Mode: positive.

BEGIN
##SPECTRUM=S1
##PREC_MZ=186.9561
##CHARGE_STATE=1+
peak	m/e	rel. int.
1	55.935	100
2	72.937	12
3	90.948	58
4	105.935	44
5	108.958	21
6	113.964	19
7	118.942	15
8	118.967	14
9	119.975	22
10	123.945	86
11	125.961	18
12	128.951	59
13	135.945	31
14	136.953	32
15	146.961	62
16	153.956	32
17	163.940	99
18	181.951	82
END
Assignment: Likely inorganic or metal-containing ion. (p = 0.80). Eluted at 95 s.

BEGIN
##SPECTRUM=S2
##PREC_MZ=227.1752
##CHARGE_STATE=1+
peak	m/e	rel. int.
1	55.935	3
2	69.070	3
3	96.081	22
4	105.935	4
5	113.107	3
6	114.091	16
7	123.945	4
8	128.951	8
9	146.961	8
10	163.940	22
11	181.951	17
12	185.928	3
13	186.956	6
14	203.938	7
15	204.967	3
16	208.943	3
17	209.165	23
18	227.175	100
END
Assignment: Mass differences fit H2O to 209.165. Ion formula probably C12H23N2O2+. Eluted at 79 s.

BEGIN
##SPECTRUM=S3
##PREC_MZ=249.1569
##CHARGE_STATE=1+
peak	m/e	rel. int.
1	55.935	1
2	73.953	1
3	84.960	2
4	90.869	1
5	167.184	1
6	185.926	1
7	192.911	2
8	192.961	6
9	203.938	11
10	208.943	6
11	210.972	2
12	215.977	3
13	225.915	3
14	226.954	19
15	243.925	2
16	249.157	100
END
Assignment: Likely inorganic or metal-containing ion. (p = 0.80). Eluted at 81 s.

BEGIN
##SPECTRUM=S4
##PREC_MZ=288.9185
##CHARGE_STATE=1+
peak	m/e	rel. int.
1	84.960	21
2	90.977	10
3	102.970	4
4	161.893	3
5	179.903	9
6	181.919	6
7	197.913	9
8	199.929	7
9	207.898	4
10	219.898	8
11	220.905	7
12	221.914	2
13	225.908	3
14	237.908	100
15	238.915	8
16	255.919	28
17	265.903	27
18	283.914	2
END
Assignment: Likely inorganic or metal-containing ion. (p = 0.80). Eluted at 98 s.

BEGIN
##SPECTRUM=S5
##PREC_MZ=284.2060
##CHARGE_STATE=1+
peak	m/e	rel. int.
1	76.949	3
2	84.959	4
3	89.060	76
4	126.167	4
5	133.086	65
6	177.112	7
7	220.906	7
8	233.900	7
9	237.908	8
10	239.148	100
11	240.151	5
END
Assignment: Mass differences fit C2H7N to 239.148. [M+NH4]+ of C12H26O6; best candidate, uncertain: 3,6,9,12,15-Pentaoxaheptadecan-1-ol, CCOCCOCCOCCOCCOCCO. Likely class: Organooxygen compounds. (p = 0.54). Eluted at 91 s.
Structure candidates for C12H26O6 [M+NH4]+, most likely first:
  3,6,9,12,15-Pentaoxaheptadecan-1-ol, CCOCCOCCOCCOCCOCCO: 54%
  other: 46%

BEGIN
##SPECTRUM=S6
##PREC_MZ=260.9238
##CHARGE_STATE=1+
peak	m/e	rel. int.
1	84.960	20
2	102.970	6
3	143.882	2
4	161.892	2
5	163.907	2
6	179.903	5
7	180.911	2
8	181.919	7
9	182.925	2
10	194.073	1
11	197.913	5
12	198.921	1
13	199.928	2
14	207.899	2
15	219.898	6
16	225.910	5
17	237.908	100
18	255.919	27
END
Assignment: Likely inorganic or metal-containing ion. (p = 0.80). Eluted at 98 s.

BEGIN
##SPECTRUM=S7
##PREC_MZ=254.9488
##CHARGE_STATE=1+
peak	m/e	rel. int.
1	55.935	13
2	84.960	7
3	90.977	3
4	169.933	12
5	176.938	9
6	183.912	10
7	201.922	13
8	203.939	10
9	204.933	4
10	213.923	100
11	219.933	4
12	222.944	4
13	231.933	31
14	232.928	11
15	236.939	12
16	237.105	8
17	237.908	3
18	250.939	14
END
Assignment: Likely inorganic or metal-containing ion. (p = 0.80). Eluted at 97 s.

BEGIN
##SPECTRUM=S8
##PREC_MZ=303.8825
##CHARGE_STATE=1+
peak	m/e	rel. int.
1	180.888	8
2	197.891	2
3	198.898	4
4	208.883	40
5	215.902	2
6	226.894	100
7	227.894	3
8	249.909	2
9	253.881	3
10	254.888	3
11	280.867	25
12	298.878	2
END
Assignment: Likely inorganic or metal-containing ion. (p = 0.80). Eluted at 96 s.

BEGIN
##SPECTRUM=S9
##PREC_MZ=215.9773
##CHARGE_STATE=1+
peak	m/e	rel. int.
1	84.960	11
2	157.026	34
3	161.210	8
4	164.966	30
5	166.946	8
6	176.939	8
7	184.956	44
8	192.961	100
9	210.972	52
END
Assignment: Likely inorganic or metal-containing ion. (p = 0.80). Eluted at 85 s.

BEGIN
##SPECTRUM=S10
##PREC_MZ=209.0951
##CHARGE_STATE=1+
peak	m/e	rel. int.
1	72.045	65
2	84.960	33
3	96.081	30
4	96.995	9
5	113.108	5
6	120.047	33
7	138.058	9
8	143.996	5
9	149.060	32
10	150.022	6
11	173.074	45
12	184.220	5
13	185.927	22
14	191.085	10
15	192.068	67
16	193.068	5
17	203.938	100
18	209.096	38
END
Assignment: Mass differences fit NH3 to 192.068, H2O to 191.085, 2 H2O to 173.074. Eluted at 80 s.

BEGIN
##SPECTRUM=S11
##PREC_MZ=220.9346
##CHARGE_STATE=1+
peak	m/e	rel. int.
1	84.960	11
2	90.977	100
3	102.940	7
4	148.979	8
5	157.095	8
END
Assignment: Likely inorganic or metal-containing ion. (p = 0.65). Eluted at 97 s.

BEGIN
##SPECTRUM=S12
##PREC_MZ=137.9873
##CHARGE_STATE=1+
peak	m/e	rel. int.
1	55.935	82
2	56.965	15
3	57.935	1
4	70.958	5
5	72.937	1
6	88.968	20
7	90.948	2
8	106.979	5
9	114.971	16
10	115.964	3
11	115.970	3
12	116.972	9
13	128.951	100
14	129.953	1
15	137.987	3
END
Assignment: Likely inorganic or metal-containing ion. (p = 0.80). Eluted at 103 s.

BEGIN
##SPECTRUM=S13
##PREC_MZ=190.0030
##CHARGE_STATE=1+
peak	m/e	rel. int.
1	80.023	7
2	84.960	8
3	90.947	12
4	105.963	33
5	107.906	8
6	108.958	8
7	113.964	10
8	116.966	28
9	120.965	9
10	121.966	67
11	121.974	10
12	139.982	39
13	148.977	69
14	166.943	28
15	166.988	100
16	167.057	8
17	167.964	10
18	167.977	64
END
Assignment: Likely inorganic or metal-containing ion. (p = 0.80). Eluted at 102 s.

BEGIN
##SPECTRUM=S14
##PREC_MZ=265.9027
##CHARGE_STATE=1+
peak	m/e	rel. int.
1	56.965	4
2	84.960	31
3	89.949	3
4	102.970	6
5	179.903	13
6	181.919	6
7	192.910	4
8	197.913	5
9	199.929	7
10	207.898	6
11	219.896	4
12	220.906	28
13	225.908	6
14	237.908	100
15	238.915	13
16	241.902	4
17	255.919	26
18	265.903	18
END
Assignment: Likely inorganic or metal-containing ion. (p = 0.80). Eluted at 101 s.

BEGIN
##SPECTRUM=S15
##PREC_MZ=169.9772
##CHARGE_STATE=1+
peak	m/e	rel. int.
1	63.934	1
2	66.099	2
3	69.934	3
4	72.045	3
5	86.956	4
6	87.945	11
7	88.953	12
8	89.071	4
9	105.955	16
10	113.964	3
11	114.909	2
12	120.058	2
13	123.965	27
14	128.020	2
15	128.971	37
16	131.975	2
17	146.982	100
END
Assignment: Likely inorganic or metal-containing ion. (p = 0.80). Eluted at 97 s.

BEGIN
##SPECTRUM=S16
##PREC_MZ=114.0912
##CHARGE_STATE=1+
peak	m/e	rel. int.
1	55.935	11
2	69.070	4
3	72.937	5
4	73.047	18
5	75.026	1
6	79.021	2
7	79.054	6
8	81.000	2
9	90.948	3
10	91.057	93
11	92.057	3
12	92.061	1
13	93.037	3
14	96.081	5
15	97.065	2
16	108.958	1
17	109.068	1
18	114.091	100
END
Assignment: Composition C6H12NO+; not identified further. Some main peaks are unassigned, so the spectrum may be mixed. Eluted at 92 s.

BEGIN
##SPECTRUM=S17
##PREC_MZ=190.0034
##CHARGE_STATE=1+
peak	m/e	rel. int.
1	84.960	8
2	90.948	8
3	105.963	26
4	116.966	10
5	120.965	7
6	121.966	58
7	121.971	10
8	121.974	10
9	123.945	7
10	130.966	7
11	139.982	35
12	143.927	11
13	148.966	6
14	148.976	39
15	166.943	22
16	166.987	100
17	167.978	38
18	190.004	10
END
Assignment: Likely inorganic or metal-containing ion. (p = 0.80). Eluted at 70 s.

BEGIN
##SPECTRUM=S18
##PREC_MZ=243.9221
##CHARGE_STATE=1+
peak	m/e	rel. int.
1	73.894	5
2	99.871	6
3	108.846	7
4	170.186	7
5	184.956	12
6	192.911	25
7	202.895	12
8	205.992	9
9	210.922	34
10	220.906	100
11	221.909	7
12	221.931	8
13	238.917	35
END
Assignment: Likely inorganic or metal-containing ion. (p = 0.80). Eluted at 101 s.

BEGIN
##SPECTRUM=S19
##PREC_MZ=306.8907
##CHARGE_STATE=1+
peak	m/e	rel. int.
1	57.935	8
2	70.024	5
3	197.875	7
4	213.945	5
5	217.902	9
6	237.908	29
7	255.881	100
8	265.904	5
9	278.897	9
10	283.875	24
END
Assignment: Likely inorganic or metal-containing ion. (p = 0.80). Eluted at 98 s.

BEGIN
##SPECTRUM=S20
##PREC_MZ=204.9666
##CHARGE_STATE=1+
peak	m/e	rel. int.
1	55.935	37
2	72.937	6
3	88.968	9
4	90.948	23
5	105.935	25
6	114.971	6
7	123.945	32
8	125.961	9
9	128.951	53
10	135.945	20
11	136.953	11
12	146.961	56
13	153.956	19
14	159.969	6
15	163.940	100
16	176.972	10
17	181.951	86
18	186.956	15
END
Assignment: Likely inorganic or metal-containing ion. (p = 0.80). Eluted at 99 s.

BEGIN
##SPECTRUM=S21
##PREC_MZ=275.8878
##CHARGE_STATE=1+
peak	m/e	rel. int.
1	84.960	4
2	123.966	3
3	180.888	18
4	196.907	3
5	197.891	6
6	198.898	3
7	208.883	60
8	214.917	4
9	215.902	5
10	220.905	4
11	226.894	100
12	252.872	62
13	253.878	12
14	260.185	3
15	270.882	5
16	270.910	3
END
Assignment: Likely inorganic or metal-containing ion. (p = 0.80). Eluted at 100 s.

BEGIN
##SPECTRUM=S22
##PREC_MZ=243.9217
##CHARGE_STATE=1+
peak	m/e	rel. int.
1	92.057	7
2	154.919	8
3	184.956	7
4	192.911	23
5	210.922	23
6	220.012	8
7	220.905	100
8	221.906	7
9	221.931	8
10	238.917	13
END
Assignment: Likely inorganic or metal-containing ion. (p = 0.80). Eluted at 70 s.

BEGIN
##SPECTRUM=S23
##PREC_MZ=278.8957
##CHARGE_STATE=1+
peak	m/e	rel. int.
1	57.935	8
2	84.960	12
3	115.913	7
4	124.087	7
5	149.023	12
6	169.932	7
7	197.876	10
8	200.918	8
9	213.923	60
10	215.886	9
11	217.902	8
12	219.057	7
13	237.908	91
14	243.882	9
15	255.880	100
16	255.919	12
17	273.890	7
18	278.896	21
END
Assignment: Likely inorganic or metal-containing ion. (p = 0.80). Eluted at 100 s.

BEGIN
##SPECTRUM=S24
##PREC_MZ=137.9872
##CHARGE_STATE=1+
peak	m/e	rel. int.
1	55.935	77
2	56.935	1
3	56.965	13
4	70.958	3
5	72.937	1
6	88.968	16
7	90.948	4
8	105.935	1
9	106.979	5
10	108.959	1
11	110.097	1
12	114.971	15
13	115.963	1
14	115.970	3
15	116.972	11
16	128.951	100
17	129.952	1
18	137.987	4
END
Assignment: Likely inorganic or metal-containing ion. (p = 0.80). Eluted at 71 s.

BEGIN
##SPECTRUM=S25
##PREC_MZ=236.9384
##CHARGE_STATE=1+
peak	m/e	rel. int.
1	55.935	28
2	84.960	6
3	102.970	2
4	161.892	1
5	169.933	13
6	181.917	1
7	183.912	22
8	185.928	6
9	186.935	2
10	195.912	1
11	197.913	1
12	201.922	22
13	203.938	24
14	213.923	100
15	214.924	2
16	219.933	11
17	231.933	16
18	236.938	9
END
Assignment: Likely inorganic or metal-containing ion. (p = 0.80). Eluted at 97 s.

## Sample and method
Organism: Homo sapiens
Instrument: Q Exactive
Run details: dose: dilution factor 125; method: Luna 1.6 um C18 PS; extract: 80% ethanol; material: serum (NIST SRM 1950)
Data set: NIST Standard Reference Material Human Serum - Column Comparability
